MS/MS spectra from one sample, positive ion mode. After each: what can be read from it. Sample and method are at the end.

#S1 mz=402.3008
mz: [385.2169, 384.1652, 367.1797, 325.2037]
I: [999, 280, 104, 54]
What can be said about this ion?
Ion formula probably C25H40NO3+. RT 4.0 min.

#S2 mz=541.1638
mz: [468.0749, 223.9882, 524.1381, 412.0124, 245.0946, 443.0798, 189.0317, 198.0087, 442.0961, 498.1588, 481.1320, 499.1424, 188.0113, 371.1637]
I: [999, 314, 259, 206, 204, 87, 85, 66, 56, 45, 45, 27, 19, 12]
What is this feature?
Precursor loses NH3 to 524.1381. Ranked ion formulas (unconfirmed): C21H30N2NaO13+ (score 0.59, explains 98%). The first would be C21H30N2O13 as [M+Na]+. Under C21H30N2NaO13+: assigned ions: 524.1381 C21H27NNaO13+, 498.1588 C20H29NNaO12+, 481.1320 C20H26NaO12+, 468.0749 C17H19NNaO13+, 443.0798 C16H20NaO13+, 442.0961 C16H21NNaO12+, 412.0124 C13H11NNaO13+, 223.9882 CH6NO12+. RT 4.9 min.

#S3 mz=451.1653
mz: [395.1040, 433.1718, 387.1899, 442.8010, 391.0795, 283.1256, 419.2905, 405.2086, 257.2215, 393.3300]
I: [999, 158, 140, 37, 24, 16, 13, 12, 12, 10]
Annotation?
Precursor loses C4H8 to 395.1040. Ranked ion formulas (unconfirmed): C28H23N2O4+ (score 0.09, explains 37%). RT 5.3 min.

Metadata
Organism: Homo sapiens
Mass spectrometer: LTQ Velos ETD
Method: lipidomics LC-MS/MS positive mode
Material: cerebrospinal fluid
Clinical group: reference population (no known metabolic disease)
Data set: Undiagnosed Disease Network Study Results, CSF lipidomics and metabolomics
